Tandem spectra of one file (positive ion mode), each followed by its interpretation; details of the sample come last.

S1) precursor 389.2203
strong (>30%): 389.2207 [precursor]
medium (5-30%): 229.1087 [C12H16NNaO2+•]
weak (<5%): 150.0947 231.1177 [C18H15+ (C5H15N2NaO2 lost)] 387.1426
ID: Ion formula probably C23H30N2NaO2+. A better scan would help confirm this. Retention time: 322 s.

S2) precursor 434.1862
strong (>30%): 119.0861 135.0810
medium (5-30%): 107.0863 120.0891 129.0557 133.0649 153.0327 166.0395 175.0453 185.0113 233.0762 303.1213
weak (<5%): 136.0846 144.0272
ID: Small ions: 135.0810 C9H11O+, 129.0557 C6H9O3+, 119.0861 C9H11+, 107.0863 C8H11+. No confident formula. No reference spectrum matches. Retention time: 344 s.

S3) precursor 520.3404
strong (>30%): 184.0744 [C5H15NO4P+]
medium (5-30%): 86.0973 [C5H12N+] 104.1074 [C5H14NO+] 124.9996 [C2H6O4P+] 146.9828 185.0777 313.2754 [C19H37O3+] 459.2462 502.3354 520.3415 [precursor]
weak (<5%): 314.2782 337.2746 [C21H37O3+ (C5H14NO4P lost)] 339.2880 518.3157
ID: A weak lead: LPC 18:2, C26H50NO7P, [M+H]+. Retention time: 379 s.

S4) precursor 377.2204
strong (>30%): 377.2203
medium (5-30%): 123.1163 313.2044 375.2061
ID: Ion formula probably C22H30N2NaO2+. Retention time: 299 s.

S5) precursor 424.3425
strong (>30%): 85.0295 [C4H5O2+] 424.3419 [precursor]
medium (5-30%): 95.0869 [C7H11+] 107.0850 [C8H11+] 144.1011 163.1535
weak (<5%): 89.0589 220.9377
ID: The ion is C25H46NO4+. A better scan would help confirm this. Retention time: 394 s.

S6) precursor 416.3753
strong (>30%): 297.2805 [C19H37O2+ (C5H13NO2 lost)]
medium (5-30%): 298.2842 416.3783 [precursor]
weak (<5%): 119.0836 155.0101 339.2238
ID: Ion formula probably C24H50NO4+. A better scan would help confirm this. Retention time: 424 s.

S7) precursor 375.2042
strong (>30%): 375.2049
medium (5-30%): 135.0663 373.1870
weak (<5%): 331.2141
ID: The ion is C22H28N2NaO2+. This ion alone may not settle the call. Retention time: 280 s.

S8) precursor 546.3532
strong (>30%): 146.9821 [C2H5NaO4P+] 341.3050 487.2804 [C23H45NaO7P+ (C3H9N lost)]
medium (5-30%): 104.1059 164.9938 [C2H7NaO5P+] 184.0736 207.9992 [C3H8NNaO6P+] 230.0684 342.3089 461.2640 462.2686 488.2881 489.2809 546.3541 [precursor]
ID: Probably LPC 18:0, C26H54NO7P, as [M+Na]+. Retention time: 414 s.

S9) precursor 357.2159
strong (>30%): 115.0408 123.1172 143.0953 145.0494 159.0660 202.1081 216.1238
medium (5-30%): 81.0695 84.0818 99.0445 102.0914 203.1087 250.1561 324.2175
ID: Reads as magnesium adduct ion (MgC17H34N2O2Cl+). Retention time: 207 s.

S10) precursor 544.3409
strong (>30%): 104.1075 [C5H14NO+] 184.0742 [C5H15NO4P+]
medium (5-30%): 185.0764 483.2494 544.3401 [precursor]
weak (<5%): 86.0969 [C5H12N+] 125.0008 [C2H6O4P+] 146.9824 258.1098 337.2713 484.2494 526.3352 542.3239
ID: Probably LPC 20:4, C28H50NO7P, as [M+H]+. Retention time: 374 s.

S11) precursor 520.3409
strong (>30%): 184.0741 [C5H15NO4P+]
medium (5-30%): 104.1070 [C5H14NO+] 125.0009 [C2H6O4P+] 146.9821 185.0776 313.2755 [C19H37O3+] 459.2482 502.3340 520.3409 [precursor]
weak (<5%): 86.0979 314.2770 337.2769 339.2911 518.3222
ID: A weak lead: LPC 18:2, C26H50NO7P, [M+H]+. Retention time: 381 s.

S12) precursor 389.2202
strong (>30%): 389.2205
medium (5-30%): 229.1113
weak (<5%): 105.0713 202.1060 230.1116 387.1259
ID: Ion formula probably C23H30N2NaO2+. A better scan would help confirm this. Retention time: 321 s.

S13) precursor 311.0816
strong (>30%): 108.0448 [C6H6NO+] 156.0120 [C6H6NO2S+ (*S(=O)(=O)c1ccc(N)cc1)] 156.0775 [C6H10N3O2+ (*Nc1cc(OC)nc(OC)n1)]
medium (5-30%): 92.0499 [C6H6N+ (*c1ccc(N)cc1)] 154.0617 [C6H8N3O2+ (*Nc1cc(OC)nc(OC)n1)] 155.0691 157.0801 173.0588 218.0238 [C6H8N3O4S+ (*S(=O)(=O)Nc1cc(OC)nc(OC)n1)] 245.1040 [C12H13N4O2+ (H2O2S lost)] 311.0817 [precursor]
weak (<5%): 127.0508 141.0539 230.0802
ID: [M+H]+ of C12H14N4O4S, probably Sulfadimethoxine, COc1cc(NS(=O)(=O)c2ccc(N)cc2)nc(OC)n1. Likely class: Benzene and substituted derivatives. Retention time: 230 s.
Ranked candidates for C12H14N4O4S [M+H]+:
  Sulfadimethoxine, COc1cc(NS(=O)(=O)c2ccc(N)cc2)nc(OC)n1 79%
  sulphamoprine, COc1cc(OC)nc(NS(=O)(=O)c2ccc(N)cc2)n1 9%
  Sulfadoxine, COc1ncnc(NS(=O)(=O)c2ccc(N)cc2)c1OC 5%
  other 7%

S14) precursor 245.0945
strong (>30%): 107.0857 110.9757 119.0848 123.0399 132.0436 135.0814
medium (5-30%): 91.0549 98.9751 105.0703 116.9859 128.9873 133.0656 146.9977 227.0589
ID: Small ions: 135.0814 C9H11O+, 107.0857 C8H11+, 105.0703 C8H9+, 91.0549 C7H7+. Possible markers: 91.0549 (benzyl or tropylium). No confident formula. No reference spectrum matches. Retention time: 346 s.

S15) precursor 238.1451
strong (>30%): 178.1235 [C11H16NO+ (C2H4O2 lost)]
medium (5-30%): 109.0650 [C7H9O+ (C6H11NO2 lost)] 136.1131 [C9H14N+ (C4H6O3 lost)] 148.0763 [C9H10NO+ (C4H10O2 lost)] 150.1289 [C10H16N+ (C3H4O3 lost)] 179.1266 238.1423 [precursor]
weak (<5%): 94.0656 108.0831 119.0863 [C9H11+ (C4H9NO3 lost)] 137.0964 137.1165 149.0838
ID: Ion C13H20NO3+, likely [M+H]+ of C13H19NO3; structure open. Retention time: 291 s.

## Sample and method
Organism or sample type: Mus musculus
Mass spectrometer: impact
Study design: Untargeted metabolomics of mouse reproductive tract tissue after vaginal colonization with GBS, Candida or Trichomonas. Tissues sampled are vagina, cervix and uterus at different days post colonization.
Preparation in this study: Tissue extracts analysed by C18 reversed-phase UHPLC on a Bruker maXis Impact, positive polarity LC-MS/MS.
Material: cervix
Method: C18 RP-UHPLC positive maXis Impact
Tags: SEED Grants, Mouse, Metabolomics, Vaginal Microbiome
